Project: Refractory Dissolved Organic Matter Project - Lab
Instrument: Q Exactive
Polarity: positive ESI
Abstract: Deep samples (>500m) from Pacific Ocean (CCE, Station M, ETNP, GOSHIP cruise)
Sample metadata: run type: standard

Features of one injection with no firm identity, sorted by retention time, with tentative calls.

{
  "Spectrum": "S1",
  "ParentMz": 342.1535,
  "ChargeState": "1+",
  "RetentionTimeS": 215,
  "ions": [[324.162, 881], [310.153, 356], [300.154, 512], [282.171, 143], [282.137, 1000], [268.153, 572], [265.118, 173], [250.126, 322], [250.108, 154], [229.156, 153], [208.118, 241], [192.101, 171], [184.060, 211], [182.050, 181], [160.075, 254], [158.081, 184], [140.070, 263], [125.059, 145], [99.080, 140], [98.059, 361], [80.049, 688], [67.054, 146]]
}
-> Composition C16H24NO7+; not identified further. This scan alone may not settle the call.
Peak assignments: 67.054 C5H7+; 80.049 C5H6N+; 98.059 C5H8NO+; 99.080 C6H11O+; 125.059 C7H9O2+; 140.070 C7H10NO2+; 158.081 C7H12NO3+; 160.075 C10H10NO+; 184.060 C8H10NO4+; 192.101 C11H14NO2+; 208.118 C8H18NO5+; 250.126 C10H20NO6+ (loss of C6H4O); 268.153 C14H22NO4+ (loss of C2H2O3); 300.154 C15H24O6+•

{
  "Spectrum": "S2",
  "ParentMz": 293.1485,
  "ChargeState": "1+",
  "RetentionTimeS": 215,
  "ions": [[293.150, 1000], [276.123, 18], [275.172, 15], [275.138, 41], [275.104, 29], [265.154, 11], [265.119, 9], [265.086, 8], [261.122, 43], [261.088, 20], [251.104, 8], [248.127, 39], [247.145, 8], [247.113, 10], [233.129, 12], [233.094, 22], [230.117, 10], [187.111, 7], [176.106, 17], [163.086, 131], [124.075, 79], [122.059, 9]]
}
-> Losses from the precursor: H2O to 275.138, CH4O to 261.122, CH3NO to 248.127. Ranked ion formulas (unconfirmed): C15H21N2O4+ 0.95. If right, neutral C15H20N2O4, [M+H]+. Under C15H21N2O4+: fragments: 275.138 C15H19N2O3+, 265.154 C14H21N2O3+, 261.122 C14H17N2O3+, 248.127 C14H18NO3+, 230.117 C14H16NO2+, 187.111 C13H15O+, 176.106 C11H14NO+, 163.086 C9H11N2O+, 124.075 C7H10NO+, 122.059 C7H8NO+.

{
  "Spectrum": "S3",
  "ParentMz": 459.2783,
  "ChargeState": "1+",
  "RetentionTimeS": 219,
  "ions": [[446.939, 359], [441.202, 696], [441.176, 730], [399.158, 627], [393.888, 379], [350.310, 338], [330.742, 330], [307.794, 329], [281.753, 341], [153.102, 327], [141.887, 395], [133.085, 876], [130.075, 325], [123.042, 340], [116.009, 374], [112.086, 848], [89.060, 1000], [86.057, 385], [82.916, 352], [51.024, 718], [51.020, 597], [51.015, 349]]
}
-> [M+H]+ of C20H42O11, probably decaethylene glycol, OCCOCCOCCOCCOCCOCCOCCOCCOCCOCCO.

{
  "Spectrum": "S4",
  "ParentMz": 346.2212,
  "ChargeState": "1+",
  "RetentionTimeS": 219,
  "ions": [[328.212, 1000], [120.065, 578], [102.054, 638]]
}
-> Likely formula C17H31NO6 ([M+H]+, ion C17H32NO6+).
Candidates for C17H31NO6 [M+H]+, with the chance of each: CC(O)C(NC(=O)CCCCCCCCCCCC(=O)O)C(=O)O (0.30); COC(=O)CCCCCCCCCCC(=O)NC(C(=O)O)C(C)O (0.06); 3-hydroxylauroyl glutamic acid, CCCCCCCCCC(O)CC(=O)NC(CCC(=O)O)C(=O)O (in silico) (0.04); none of these (0.60)
Peak assignments: 102.054 C4H8NO2+; 120.065 C4H10NO3+

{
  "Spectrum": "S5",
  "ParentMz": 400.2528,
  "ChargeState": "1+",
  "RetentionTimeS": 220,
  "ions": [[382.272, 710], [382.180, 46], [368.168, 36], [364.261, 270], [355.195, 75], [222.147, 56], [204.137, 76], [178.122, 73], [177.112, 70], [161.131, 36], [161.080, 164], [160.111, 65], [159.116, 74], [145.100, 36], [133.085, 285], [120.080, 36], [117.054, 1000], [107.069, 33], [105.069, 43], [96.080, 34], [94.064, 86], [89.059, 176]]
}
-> Low-mass fragments fit 160.111 C11H14N+, 159.116 C12H15+, 133.085 C6H13O3+, 117.054 C5H9O3+, 94.064 C6H8N+, 89.059 C4H9O2+.

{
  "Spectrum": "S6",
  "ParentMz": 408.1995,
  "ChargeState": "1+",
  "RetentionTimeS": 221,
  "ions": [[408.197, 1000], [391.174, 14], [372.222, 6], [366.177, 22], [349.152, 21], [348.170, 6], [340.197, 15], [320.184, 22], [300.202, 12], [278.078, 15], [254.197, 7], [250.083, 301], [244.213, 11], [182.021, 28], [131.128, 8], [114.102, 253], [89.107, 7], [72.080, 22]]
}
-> Low-mass fragments fit 114.102 C5H12N3+, 72.080 C4H10N+.

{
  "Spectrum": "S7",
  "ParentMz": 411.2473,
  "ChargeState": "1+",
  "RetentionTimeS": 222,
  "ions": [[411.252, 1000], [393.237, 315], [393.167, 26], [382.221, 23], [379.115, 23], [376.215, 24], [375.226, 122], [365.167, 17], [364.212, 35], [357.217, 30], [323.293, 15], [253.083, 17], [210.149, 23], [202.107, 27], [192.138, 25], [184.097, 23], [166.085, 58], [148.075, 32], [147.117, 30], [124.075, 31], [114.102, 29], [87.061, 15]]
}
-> Losses from the precursor: H2O to 393.237, 2 H2O to 375.226. Low-mass fragments fit 124.075 C7H10NO+.

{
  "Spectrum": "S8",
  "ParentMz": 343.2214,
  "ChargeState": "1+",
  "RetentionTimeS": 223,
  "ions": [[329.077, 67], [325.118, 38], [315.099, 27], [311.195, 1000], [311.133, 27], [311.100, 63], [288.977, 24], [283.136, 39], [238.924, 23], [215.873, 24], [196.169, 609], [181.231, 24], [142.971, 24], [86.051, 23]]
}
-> Losses from the precursor: CH4O to 311.195. Ranked ion formulas (unconfirmed): C17H31N2O5+ 0.27.

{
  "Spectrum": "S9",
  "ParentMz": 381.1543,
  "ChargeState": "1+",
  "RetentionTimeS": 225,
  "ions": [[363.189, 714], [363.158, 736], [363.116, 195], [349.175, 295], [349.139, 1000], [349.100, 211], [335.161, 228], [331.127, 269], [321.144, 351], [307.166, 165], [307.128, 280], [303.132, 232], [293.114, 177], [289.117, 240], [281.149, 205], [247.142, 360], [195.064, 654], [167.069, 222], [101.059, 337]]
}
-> Tentative composition C19H25O8+. This scan alone may not settle the call.

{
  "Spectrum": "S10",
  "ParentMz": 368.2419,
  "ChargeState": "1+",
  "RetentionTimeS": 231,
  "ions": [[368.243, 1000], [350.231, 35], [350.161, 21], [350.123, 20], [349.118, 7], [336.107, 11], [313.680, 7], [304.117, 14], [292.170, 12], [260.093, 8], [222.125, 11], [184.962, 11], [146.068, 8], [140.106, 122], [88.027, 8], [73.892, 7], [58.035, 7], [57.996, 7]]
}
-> Composition C20H34NO5+; not identified further. This scan alone may not settle the call.
Peak assignments: 140.106 C8H14NO+; 350.231 C20H32NO4+ (loss of H2O); 368.243 C20H34NO5+ (precursor)

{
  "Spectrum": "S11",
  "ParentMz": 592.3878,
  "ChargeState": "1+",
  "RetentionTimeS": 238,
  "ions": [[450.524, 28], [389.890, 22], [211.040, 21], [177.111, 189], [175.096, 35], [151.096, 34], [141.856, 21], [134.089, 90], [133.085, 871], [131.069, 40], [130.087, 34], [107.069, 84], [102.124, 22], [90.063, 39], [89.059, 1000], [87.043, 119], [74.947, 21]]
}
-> Likely formula C26H54O13 ([M+NH4]+, ion C26H58NO13+). Class: Organooxygen compounds.
Candidates for C26H54O13 [M+NH4]+, with the chance of each: CCOCCOCCOCCOCCOCCOCCOCCOCCOCCOCCOCCOCCO (0.43); OCCOCCOCCOCCOCCOCCCCOCCOCCOCCOCCOCCOCCO (0.05); none of these (0.52)
Peak assignments: 87.043 C4H7O2+; 89.059 C4H9O2+; 107.069 C4H11O3+; 131.069 C6H11O3+; 133.085 C6H13O3+; 177.111 C8H17O4+

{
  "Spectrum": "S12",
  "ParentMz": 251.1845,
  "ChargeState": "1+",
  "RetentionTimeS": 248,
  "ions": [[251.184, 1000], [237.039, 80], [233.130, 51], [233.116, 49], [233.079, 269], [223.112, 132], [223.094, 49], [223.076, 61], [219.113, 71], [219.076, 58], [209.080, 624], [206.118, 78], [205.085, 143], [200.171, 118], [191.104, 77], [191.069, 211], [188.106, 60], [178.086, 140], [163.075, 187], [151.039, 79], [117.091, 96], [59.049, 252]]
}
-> Composition C12H27O5+; not identified further. This scan alone may not settle the call.

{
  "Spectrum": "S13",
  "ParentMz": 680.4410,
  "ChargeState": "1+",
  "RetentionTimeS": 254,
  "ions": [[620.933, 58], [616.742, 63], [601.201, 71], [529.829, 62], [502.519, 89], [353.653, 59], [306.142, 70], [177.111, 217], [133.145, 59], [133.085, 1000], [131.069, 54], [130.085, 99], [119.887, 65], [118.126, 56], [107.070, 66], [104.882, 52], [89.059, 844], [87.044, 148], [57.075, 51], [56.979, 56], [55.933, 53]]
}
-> Tentatively OCCOCCOCCOCCOCCOCCOCCCCOCCOCCOCCOCCOCCOCCOCCO or a related isomer (C30H62O15, [M+NH4]+). Class: Organooxygen compounds.
Candidates for C30H62O15 [M+NH4]+, with the chance of each: CCOCCOCCOCCOCCOCCOCCOCCOCCOCCOCCOCCOCCOCCOCCO (0.30); OCCOCCOCCOCCOCCOCCOCCCCOCCOCCOCCOCCOCCOCCOCCO (0.17); none of these (0.53)
Peak assignments: 87.044 C4H7O2+; 89.059 C4H9O2+; 107.070 C4H11O3+; 131.069 C6H11O3+; 133.085 C6H13O3+; 177.111 C8H17O4+

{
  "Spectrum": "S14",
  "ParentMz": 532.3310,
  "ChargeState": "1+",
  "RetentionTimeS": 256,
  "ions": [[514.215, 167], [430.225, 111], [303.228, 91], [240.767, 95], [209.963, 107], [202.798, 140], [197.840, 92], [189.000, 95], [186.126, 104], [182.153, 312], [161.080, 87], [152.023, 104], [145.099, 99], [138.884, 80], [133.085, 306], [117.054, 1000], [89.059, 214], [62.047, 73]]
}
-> Tentative composition C23H50NO12+.
Candidates for C23H46O12 [M+NH4]+, with the chance of each: CCOCCOCCOCCOCCOCCOCCOCCOCCOCCOCCC(=O)O (0.14); CCOCCOCCOCCOCCOCCOCCOCCOCCOCCOCC(=O)OC (0.04); none of these (0.82)
Peak assignments: 89.059 C4H9O2+; 117.054 C5H9O3+; 133.085 C6H13O3+; 145.099 C11H13+; 161.080 C7H13O4+; 182.153 C11H20NO+; 186.126 C13H16N+; 430.225 C17H36NO11+

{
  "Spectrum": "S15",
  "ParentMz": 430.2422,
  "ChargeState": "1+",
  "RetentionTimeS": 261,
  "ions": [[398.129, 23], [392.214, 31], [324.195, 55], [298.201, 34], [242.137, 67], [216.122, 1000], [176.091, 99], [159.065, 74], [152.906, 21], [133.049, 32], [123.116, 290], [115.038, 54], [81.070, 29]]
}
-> [M+H]+ of C21H35NO8, probably COC(=O)CCC(=O)OCCN1C(C)(C)CC(OC(=O)CCC(=O)OC)CC1(C)C.
Candidates for C21H35NO8 [M+H]+, with the chance of each: COC(=O)CCC(=O)OCCN1C(C)(C)CC(OC(=O)CCC(=O)OC)CC1(C)C (0.75); none of these (0.25)
Peak assignments: 115.038 C5H7O3+; 123.116 C9H15+; 159.065 C7H11O4+; 176.091 C7H14NO4+; 216.122 C10H18NO4+; 242.137 C12H20NO4+

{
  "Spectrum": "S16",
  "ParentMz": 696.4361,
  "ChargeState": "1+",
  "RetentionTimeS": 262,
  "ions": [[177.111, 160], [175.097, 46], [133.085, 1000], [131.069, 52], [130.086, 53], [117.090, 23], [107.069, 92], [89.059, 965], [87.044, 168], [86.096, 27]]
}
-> [M+NH4]+ of C30H62O16, probably HO-PEG15-OH, OCCOCCOCCOCCOCCOCCOCCOCCOCCOCCOCCOCCOCCOCCOCCO.
Candidates for C30H62O16 [M+NH4]+, with the chance of each: HO-PEG15-OH, OCCOCCOCCOCCOCCOCCOCCOCCOCCOCCOCCOCCOCCOCCOCCO (0.88); none of these (0.12)
Peak assignments: 87.044 C4H7O2+; 89.059 C4H9O2+; 107.069 C4H11O3+; 131.069 C6H11O3+; 133.085 C6H13O3+; 177.111 C8H17O4+

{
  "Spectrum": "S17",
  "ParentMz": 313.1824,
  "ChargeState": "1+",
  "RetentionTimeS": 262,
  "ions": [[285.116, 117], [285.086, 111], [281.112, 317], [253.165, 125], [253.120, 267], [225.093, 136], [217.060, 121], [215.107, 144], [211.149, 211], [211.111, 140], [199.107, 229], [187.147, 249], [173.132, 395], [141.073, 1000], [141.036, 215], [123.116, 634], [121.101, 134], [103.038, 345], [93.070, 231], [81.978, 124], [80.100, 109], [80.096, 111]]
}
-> Ranked ion formulas (unconfirmed): C17H29O3S+ 0.52. Under C17H29O3S+: assigned ions: 225.093 C12H17O2S+, 211.149 C13H23S+, 187.147 C14H19+, 173.132 C13H17+, 141.073 C8H13S+, 141.036 C7H9OS+, 123.116 C9H15+, 121.101 C9H13+, 103.038 C4H7O3+, 93.070 C7H9+.

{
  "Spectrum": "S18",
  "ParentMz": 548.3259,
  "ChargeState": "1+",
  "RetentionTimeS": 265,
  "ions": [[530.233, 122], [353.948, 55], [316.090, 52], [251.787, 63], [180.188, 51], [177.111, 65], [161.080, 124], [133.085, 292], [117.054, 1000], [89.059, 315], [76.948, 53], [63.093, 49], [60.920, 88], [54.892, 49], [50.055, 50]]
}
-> [M+NH4]+ of C23H46O13, probably COC(=O)COCCOCCOCCOCCOCCOCCOCCOCCOCCOCCO. Class: Carboxylic acids and derivatives.
Candidates for C23H46O13 [M+NH4]+, with the chance of each: COC(=O)COCCOCCOCCOCCOCCOCCOCCOCCOCCOCCO (0.71); O=C(O)CCOCCOCCOCCOCCOCCOCCOCCOCCOCCOCCO (0.04); none of these (0.25)
Peak assignments: 89.059 C4H9O2+; 117.054 C5H9O3+; 133.085 C6H13O3+; 161.080 C7H13O4+; 177.111 C8H17O4+

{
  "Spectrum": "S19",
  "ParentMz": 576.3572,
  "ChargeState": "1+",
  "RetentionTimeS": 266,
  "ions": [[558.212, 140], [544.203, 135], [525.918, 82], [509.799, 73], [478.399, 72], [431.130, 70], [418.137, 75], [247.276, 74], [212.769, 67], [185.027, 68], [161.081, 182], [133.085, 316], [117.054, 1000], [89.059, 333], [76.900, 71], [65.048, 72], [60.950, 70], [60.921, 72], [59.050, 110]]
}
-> Low-mass fragments fit 133.085 C6H13O3+, 117.054 C5H9O3+, 89.059 C4H9O2+.

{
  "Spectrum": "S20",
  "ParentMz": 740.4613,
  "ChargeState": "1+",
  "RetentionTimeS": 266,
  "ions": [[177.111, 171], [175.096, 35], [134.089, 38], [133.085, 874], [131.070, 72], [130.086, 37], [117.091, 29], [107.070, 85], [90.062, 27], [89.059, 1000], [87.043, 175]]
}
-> [M+NH4]+ of C32H66O17, probably HO-PEG16-OH, OCCOCCOCCOCCOCCOCCOCCOCCOCCOCCOCCOCCOCCOCCOCCOCCO. Class: Organooxygen compounds.
Candidates for C32H66O17 [M+NH4]+, with the chance of each: HO-PEG16-OH, OCCOCCOCCOCCOCCOCCOCCOCCOCCOCCOCCOCCOCCOCCOCCOCCO (0.84); none of these (0.16)
Peak assignments: 87.043 C4H7O2+; 89.059 C4H9O2+; 107.070 C4H11O3+; 131.070 C6H11O3+; 133.085 C6H13O3+; 177.111 C8H17O4+

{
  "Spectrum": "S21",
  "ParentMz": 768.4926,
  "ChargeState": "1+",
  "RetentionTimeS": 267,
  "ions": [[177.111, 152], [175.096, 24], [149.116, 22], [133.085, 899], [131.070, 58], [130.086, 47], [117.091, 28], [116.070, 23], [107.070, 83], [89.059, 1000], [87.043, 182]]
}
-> Likely formula C34H70O17 ([M+NH4]+, ion C34H74NO17+). Class: Organooxygen compounds.
Candidates for C34H70O17 [M+NH4]+, with the chance of each: CCC(CO)(COCCOCCOCCOCCOCCOCCOCCO)COCCOCCOCCOCCOCCOCCOCCO (in silico) (0.07); CCC(COCCOCCOCCOCCO)(COCCOCCOCCOCCOCCO)COCCOCCOCCOCCOCCO (in silico) (0.04); none of these (0.89)
Peak assignments: 87.043 C4H7O2+; 89.059 C4H9O2+; 107.070 C4H11O3+; 131.070 C6H11O3+; 133.085 C6H13O3+; 177.111 C8H17O4+

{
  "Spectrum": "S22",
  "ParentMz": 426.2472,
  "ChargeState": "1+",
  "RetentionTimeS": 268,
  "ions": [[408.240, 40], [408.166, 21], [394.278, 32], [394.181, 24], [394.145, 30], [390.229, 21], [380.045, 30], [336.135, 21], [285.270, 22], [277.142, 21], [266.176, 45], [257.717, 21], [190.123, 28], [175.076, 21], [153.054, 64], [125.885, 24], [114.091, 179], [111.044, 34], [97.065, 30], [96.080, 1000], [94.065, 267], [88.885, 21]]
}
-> Low-mass fragments fit 114.091 C6H12NO+, 96.080 C6H10N+, 94.065 C6H8N+.
